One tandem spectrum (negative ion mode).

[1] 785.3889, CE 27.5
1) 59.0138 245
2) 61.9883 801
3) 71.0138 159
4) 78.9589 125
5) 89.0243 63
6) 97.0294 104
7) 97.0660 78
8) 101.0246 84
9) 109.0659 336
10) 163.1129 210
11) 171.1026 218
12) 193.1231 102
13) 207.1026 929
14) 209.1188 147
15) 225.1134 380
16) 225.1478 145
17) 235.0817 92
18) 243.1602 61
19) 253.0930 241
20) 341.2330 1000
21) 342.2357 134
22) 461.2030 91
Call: Low-mass fragments fit 171.1026 C9H15O3-, 163.1129 C11H15O-, 109.0659 C7H9O-, 101.0246 C4H5O3-, 97.0660 C6H9O-, 97.0294 C5H5O2-, 89.0243 C3H5O3-, 71.0138 C3H3O2-, 59.0138 C2H3O2-.

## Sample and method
Source given for the study: Toxicodendron succedaneum
Acquired on: Q Exactive
Dataset: Reference metabolome of Toxicodendron succedaneum, several tissues, redundant spectra removed
